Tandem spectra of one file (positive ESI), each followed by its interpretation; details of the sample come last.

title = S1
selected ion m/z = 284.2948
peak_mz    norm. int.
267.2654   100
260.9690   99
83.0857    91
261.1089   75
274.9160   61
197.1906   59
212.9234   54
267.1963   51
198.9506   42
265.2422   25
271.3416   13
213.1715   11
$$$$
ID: Ion formula probably C18H38NO+. Retention time: 203 s.

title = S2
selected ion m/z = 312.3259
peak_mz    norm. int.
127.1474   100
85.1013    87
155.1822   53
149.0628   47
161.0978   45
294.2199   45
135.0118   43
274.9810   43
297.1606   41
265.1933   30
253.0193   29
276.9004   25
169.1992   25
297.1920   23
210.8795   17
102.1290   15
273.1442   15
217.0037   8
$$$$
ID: Ion formula probably C20H42NO+. Some main peaks are unassigned, so the spectrum may be mixed. Retention time: 111 s.

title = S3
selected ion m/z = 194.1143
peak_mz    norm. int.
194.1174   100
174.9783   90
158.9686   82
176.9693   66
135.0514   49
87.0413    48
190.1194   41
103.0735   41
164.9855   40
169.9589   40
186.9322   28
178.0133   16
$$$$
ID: Likely inorganic or metal-containing ion. This scan alone may not settle the call. Confidence 0.70. Retention time: 138 s.

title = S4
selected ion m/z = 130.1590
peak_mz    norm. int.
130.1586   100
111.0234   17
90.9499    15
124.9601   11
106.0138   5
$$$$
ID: Ion formula probably C8H20N+. Retention time: 491 s.

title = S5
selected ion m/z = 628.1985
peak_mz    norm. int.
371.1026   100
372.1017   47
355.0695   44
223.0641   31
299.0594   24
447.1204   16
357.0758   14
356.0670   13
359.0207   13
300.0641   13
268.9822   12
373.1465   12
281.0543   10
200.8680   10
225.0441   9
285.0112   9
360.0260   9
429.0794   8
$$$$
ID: Likely siloxane background ion. This scan alone may not settle the call. Confidence 0.91. Retention time: 489 s.

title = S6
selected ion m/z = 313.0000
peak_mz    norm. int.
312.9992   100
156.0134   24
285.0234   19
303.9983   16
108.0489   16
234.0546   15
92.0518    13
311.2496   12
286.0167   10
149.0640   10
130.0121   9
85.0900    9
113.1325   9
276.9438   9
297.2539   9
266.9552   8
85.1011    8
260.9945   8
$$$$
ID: Small ions: 85.1011 C6H13+. Retention time: 165 s.

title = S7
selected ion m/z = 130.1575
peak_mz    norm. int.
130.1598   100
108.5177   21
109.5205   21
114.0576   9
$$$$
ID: Ion formula probably C8H20N+. This scan alone may not settle the call. Retention time: 500 s.

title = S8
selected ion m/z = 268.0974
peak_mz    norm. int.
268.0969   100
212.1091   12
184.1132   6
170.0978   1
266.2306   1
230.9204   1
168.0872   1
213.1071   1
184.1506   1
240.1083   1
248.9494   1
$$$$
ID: Ion formula probably C16H14NO3+. Likely class: Coumarins and derivatives. Possibly formed in the source. Confidence 0.86. Retention time: 300 s.
Assigned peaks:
- 170.0978 C12H12N+ (loss of C4H2O3)
- 184.1132 C13H14N+ (loss of C3O3)
- 212.1091 C14H14NO+ (loss of C2O2)
- 268.0969 precursor

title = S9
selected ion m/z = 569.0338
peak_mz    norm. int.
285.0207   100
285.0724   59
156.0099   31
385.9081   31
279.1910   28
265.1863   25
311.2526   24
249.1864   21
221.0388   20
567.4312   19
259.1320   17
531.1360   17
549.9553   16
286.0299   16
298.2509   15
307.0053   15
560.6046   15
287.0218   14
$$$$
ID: Ion formula C20H19Cl2N8O4S2+; adduct and structure open. This scan alone may not settle the call. Retention time: 166 s.

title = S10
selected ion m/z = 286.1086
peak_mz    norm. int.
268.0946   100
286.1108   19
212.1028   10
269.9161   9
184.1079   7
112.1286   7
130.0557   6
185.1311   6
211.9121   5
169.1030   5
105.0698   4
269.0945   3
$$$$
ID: [M+H]+ of C16H15NO4, probably Coumarin 343, O=C(O)c1cc2cc3c4c(c2oc1=O)CCCN4CCC3. Likely class: Coumarins and derivatives. Confidence 0.80. Retention time: 271 s.
Assigned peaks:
- 105.0698 C8H9+ (loss of C8H7NO4)
- 169.1030 C13H13+ (loss of C3H3NO4)
- 268.0946 C16H14NO3+ (loss of H2O)
- 286.1108 precursor
Chance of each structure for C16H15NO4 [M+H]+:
- Coumarin 343, O=C(O)c1cc2cc3c4c(c2oc1=O)CCCN4CCC3 0.80
- other 0.20

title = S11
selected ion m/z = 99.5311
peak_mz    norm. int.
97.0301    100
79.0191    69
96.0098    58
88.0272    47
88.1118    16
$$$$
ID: Unknown. Retention time: 325 s.

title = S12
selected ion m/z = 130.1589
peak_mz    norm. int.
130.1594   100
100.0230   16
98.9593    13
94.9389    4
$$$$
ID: Ion formula probably C8H20N+. Retention time: 439 s.

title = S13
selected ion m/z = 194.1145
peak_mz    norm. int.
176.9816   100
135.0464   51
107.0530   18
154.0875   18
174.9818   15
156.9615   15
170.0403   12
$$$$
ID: Likely inorganic or metal-containing ion. This scan alone may not settle the call. Confidence 0.74. Retention time: 105 s.

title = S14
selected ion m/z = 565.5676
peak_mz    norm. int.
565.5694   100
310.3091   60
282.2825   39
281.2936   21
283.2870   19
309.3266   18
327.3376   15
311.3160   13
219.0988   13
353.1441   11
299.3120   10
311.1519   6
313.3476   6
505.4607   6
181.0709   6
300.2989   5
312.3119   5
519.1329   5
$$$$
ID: Ion formula probably C36H73N2O2+. Confidence 0.56. Retention time: 548 s.
Assigned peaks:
- 281.2936 C18H37N2+
- 282.2825 C18H36NO+
- 309.3266 C20H41N2+
- 310.3091 C20H40NO+
- 313.3476 C21H45O+
- 327.3376 C20H43N2O+
- 565.5694 precursor
Chance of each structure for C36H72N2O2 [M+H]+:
- N-[2-(hexadecanoylamino)ethyl]octadecanamide, CCCCCCCCCCCCCCCCCC(=O)NCCNC(=O)CCCCCCCCCCCCCCC 0.32
- N-[4-(hexadecanoylamino)butyl]hexadecanamide, CCCCCCCCCCCCCCCC(=O)NCCCCNC(=O)CCCCCCCCCCCCCCC 0.05
- other 0.63

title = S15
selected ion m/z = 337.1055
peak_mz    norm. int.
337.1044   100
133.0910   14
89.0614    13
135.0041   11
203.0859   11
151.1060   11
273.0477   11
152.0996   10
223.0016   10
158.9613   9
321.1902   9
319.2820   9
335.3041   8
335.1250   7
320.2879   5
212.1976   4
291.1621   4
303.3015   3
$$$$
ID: Small ions: 151.1060 C5H15N2O3+, 89.0614 C4H9O2+. Retention time: 589 s.

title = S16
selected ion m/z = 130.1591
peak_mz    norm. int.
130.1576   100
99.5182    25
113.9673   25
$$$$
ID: Ion formula probably C8H20N+. This scan alone may not settle the call. Retention time: 281 s.

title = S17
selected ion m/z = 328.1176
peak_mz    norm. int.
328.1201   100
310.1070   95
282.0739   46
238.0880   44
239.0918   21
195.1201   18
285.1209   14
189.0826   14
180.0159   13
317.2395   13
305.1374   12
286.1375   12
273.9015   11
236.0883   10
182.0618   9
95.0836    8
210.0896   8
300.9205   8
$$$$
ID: Likely formula C18H17NO5 ([M+H]+, ion C18H18NO5+). This scan alone may not settle the call. Confidence 0.89. Retention time: 143 s.
Assigned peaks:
- 182.0618 C12H8NO+ (loss of C6H10O4)
- 238.0880 C15H12NO2+ (loss of C3H6O3)
- 282.0739 C16H12NO4+ (loss of C2H6O)
- 310.1070 C18H16NO4+ (loss of H2O)
- 328.1201 precursor

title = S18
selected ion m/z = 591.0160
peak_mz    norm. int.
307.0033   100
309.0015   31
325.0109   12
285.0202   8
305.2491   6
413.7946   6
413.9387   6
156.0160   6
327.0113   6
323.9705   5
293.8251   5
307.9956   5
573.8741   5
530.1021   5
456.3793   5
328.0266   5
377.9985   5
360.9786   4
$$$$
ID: Ion formula C20H18Cl2N8NaO4S2+; adduct and structure open. This scan alone may not settle the call. Retention time: 166 s.

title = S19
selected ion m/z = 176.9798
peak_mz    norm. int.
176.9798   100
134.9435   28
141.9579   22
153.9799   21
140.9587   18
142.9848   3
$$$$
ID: Ion formula probably C6H2NaO5+. This ion alone may not settle the call. Retention time: 204 s.

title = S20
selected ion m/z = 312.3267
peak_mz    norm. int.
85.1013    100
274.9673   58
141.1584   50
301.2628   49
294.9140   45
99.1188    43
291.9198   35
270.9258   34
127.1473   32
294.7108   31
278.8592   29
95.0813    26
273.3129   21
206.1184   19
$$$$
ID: Ion formula probably C20H42NO+. Retention time: 75 s.

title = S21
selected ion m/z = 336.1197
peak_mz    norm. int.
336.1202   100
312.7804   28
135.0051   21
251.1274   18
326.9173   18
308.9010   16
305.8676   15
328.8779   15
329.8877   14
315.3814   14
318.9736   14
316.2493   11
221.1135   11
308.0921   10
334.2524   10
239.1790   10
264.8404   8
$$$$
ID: Ion formula probably C18H19NNaO4+. This ion alone may not settle the call. Retention time: 311 s.

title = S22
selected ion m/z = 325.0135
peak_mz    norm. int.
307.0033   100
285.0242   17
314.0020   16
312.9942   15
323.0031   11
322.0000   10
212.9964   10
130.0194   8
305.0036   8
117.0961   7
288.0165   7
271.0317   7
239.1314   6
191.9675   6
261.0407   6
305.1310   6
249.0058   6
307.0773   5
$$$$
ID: Mass differences fit H2O to 307.0033. Retention time: 165 s.

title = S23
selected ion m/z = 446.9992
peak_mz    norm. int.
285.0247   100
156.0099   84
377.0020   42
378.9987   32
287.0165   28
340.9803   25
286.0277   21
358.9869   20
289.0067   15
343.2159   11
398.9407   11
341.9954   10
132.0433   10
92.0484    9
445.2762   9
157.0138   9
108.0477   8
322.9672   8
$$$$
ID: Likely metal adduct ion. Confidence 0.53. Retention time: 165 s.

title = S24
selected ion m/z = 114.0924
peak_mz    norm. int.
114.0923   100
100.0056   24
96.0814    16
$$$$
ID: Ion formula probably C6H12NO+. This ion alone may not settle the call. Retention time: 476 s.

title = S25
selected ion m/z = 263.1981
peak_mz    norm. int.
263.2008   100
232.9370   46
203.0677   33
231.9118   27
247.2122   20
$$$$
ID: Ion formula C15H28NaO2+; adduct and structure open. This ion alone may not settle the call. Retention time: 392 s.

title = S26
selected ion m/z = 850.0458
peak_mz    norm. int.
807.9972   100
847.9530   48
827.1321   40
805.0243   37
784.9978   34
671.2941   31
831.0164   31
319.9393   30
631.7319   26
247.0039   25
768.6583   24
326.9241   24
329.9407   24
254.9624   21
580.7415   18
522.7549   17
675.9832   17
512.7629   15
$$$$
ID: Mass differences fit C3H6 to 807.9972, CH3NO to 805.0243. Retention time: 351 s.

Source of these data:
Mass spectrometer: maXis
Study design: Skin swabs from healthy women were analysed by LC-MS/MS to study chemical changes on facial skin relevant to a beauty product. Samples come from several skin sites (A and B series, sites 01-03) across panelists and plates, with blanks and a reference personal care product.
Method: C18 reverse phase, ESI positive, maXis
Run type: pooled QC
Study: Shiseido skin samples
MassIVE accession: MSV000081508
